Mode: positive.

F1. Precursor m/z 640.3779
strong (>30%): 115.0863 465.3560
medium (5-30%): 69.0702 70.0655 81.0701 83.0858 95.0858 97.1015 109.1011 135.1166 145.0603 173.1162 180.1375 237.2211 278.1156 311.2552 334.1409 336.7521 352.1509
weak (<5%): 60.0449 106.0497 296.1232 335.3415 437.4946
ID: Fragments with one fitting formula: 145.0603 C5H9N2O3+, 135.1166 C10H15+, 115.0863 C5H11N2O+, 109.1011 C8H13+, 97.1015 C7H13+, 95.0858 C7H11+, 83.0858 C6H11+, 81.0701 C6H9+, 70.0655 C4H8N+, 69.0702 C5H9+. Often a marker: 70.0655 (proline immonium); isomers are possible. Observed at 25.8 min.

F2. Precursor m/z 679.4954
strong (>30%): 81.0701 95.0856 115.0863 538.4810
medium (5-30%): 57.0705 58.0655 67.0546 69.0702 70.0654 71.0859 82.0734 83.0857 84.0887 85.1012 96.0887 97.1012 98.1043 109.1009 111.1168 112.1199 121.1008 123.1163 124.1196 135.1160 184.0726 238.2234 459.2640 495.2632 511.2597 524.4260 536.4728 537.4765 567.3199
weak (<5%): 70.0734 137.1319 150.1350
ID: Neutral losses: C2H8NO4P to 538.4810. Fragments with one fitting formula: 135.1160 C10H15+, 123.1163 C9H15+, 121.1008 C9H13+, 115.0863 C5H11N2O+, 111.1168 C8H15+, 109.1009 C8H13+, 97.1012 C7H13+, 95.0856 C7H11+, 85.1012 C6H13+, 83.0857 C6H11+, 81.0701 C6H9+, 71.0859 C5H11+, 70.0654 C4H8N+, 69.0702 C5H9+, 67.0546 C5H7+, 58.0655 C3H8N+, 57.0705 C4H9+. Observed at 26.1 min.

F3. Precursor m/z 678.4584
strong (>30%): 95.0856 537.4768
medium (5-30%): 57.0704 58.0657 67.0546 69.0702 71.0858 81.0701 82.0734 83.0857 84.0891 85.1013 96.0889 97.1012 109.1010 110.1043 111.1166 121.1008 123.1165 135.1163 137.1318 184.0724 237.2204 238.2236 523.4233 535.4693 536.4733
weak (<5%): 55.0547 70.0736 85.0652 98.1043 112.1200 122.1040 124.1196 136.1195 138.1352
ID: Candidate ion formulas, none certain: C35H70NO7P2+ (score 0.59, explains 93%). Top candidate: [M+H]+ of C35H69NO7P2. Under C35H70NO7P2+: assigned ions: 535.4693 C34H63O4+, 237.2204 C16H29O+, 184.0724 C5H15NO4P+, 137.1318 C10H17+, 135.1163 C10H15+, 123.1165 C9H15+, 121.1008 C9H13+, 111.1166 C8H15+, 109.1010 C8H13+, 97.1012 C7H13+, 95.0856 C7H11+, 85.1013 C6H13+, 83.0857 C6H11+, 81.0701 C6H9+, 71.0858 C5H11+, 69.0702 C5H9+, 67.0546 C5H7+, 58.0657 C3H8N+, 57.0704 C4H9+, 55.0547 C4H7+. Observed at 26.3 min.

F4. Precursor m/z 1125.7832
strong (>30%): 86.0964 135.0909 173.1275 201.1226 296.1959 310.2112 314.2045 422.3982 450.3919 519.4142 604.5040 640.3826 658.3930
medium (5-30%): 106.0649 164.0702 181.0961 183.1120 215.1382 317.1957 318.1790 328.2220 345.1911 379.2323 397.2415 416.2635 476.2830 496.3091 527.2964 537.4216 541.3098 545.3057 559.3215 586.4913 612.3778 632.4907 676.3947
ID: Fragments with one fitting formula: 135.0909 C8H11N2+, 106.0649 C7H8N+, 86.0964 C5H12N+. Often a marker: 86.0964 (leucine or isoleucine immonium); isomers are possible. Observed at 25.4 min.

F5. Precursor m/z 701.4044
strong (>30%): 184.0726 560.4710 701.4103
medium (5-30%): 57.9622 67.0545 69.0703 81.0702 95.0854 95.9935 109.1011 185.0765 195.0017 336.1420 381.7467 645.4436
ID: Fragments with one fitting formula: 109.1011 C8H13+, 95.0854 C7H11+, 81.0702 C6H9+, 69.0703 C5H9+, 67.0545 C5H7+. Observed at 25.4 min.

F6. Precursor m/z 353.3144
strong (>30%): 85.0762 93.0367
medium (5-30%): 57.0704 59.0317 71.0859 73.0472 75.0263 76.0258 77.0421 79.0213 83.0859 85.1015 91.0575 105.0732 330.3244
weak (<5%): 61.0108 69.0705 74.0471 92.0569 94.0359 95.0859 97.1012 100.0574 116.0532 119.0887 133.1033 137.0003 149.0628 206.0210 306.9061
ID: Tentative composition C21H41N2O2+. Some main peaks are unassigned, so the spectrum may be mixed. Observed at 25.8 min.

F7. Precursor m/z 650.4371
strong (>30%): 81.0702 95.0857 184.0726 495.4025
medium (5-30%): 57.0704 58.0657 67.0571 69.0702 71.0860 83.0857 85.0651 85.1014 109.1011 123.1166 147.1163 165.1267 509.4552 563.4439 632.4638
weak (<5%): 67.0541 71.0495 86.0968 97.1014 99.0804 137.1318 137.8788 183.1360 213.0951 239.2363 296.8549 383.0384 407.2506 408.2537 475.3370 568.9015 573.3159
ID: Tentatively CCCCCCCCCCCCCCCC(=O)OC(COC(=O)CCCCC)COP(=O)(O)OCCNC(=O)CCCCC or a related isomer (C33H64NO9P, [M+H]+). Class: Glycerophospholipids. (p = 0.51). Observed at 25.8 min.
Fragment ions: 57.0704: C4H9+ | 58.0657: C3H8N+ | 67.0541: C5H7+ | 69.0702: C5H9+ | 71.0860: C5H11+ | 81.0702: C6H9+ | 83.0857: C6H11+ | 85.0651: C5H9O+ | 85.1014: C6H13+ | 95.0857: C7H11+ | 97.1014: C7H13+ | 109.1011: C8H13+ | 123.1166: C9H15+ | 147.1163: C11H15+ | 165.1267: C11H17O+ | 184.0726: C5H15NO4P+ | 239.2363: C16H31O+ | 495.4025: C30H55O5+ | 509.4552: C32H61O4+ | 563.4439: C31H64O6P+

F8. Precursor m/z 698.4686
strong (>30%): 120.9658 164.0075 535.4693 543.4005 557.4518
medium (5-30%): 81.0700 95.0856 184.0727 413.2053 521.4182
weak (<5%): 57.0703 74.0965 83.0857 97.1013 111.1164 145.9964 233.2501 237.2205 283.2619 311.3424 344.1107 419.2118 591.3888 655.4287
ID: Composition C36H70NNaO8P+; not identified further. Class: Glycerophospholipids. (p = 0.99). Observed at 26.8 min.
Fragment ions: 81.0700: C6H9+ | 95.0856: C7H11+ | 97.1013: C7H13+ | 164.0075: C2H8NNaO4P+ | 413.2053: C19H35NaO6P+ | 557.4518: C34H62NaO4+ | 655.4287: C34H65NaO8P+

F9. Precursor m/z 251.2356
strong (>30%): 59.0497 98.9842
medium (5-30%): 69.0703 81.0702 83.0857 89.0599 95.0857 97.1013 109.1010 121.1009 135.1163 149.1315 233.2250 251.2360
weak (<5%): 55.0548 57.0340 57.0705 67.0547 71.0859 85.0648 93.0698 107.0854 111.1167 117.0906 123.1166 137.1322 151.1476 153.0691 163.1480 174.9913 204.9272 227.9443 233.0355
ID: Composition C17H31O+; not identified further. Possibly formed in the source. Some main peaks are unassigned, so the spectrum may be mixed. Observed at 25.7 min.

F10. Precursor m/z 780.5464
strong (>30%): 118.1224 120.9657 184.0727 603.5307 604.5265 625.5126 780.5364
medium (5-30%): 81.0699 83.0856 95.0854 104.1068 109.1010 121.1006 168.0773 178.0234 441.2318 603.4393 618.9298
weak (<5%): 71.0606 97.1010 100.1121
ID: Ion C42H80NNaO8P+, likely [M+Na]+ of C42H80NO8P; structure open. Class: Glycerophospholipids. (p = 0.89). Observed at 26.8 min.
Fragment ions: 81.0699: C6H9+ | 83.0856: C6H11+ | 95.0854: C7H11+ | 97.1010: C7H13+ | 100.1121: C6H14N+ | 104.1068: C5H14NO+ | 109.1010: C8H13+ | 118.1224: C6H16NO+ | 121.1006: C9H13+ | 178.0234: C3H10NNaO4P+ | 603.4393: C33H64O7P+ | 603.5307: C37H72NaO4+
Structure candidates for C42H80NO8P [M+Na]+, most likely first: PE-NMe(18:1(11Z)/18:1(9Z)), CCCCCCC=CCCCCCCCCCC(=O)OCC(COP(=O)(O)OCCNC)OC(=O)CCCCCCCC=CCCCCCCCC (15%) | PE-NMe(16:0/20:2(11Z,14Z)), CCCCCC=CCC=CCCCCCCCCCC(=O)OC(COC(=O)CCCCCCCCCCCCCCC)COP(=O)(O)OCCNC (4%) | PE-NMe(20:2(11Z,14Z)/16:0), CCCCCC=CCC=CCCCCCCCCCC(=O)OCC(COP(=O)(O)OCCNC)OC(=O)CCCCCCCCCCCCCCC (4%) | not listed (77%)

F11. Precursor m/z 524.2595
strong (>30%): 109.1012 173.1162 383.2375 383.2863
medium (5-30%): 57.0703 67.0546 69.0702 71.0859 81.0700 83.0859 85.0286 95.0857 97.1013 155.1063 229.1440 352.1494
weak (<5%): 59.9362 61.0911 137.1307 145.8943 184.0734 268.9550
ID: Fragments with one fitting formula: 155.1063 C9H15O2+, 109.1012 C8H13+, 97.1013 C7H13+, 95.0857 C7H11+, 85.0286 C4H5O2+, 83.0859 C6H11+, 81.0700 C6H9+, 71.0859 C5H11+, 69.0702 C5H9+, 67.0546 C5H7+, 57.0703 C4H9+. Observed at 26.7 min.

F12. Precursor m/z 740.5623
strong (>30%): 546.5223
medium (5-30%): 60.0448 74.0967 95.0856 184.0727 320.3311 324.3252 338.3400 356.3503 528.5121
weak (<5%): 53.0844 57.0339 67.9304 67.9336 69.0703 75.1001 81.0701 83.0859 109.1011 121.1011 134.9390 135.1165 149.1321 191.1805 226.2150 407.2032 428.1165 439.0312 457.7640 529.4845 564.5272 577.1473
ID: Candidate ion formulas, none certain: C42H78NO9+ (score 0.83, explains 93%). Top candidate: [M+H]+ of C42H77NO9. Under C42H78NO9+: peaks explained: 546.5223 C36H68NO2+, 528.5121 C36H66NO+, 356.3503 C22H46NO2+, 338.3400 C22H44NO+, 324.3252 C21H42NO+, 320.3311 C22H42N+, 95.0856 C7H11+, 81.0701 C6H9+, 74.0967 C4H12N+, 60.0448 C2H6NO+. Observed at 26.4 min.

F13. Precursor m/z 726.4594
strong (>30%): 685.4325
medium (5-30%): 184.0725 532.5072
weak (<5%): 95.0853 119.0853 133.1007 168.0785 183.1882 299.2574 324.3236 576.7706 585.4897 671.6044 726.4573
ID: Candidate ion formulas, none certain: C39H70NO7P2+ (score 0.20, explains 84%). Observed at 25.9 min.

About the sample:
Sample origin: Lutibacter oceani
MS platform: Q Exactive Plus
Preparation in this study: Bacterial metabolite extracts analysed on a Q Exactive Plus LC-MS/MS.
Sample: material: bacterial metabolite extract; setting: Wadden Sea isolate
Dataset: microbeMASST submission MPI Bremen
Tags: Bacteria, Metabolite extract
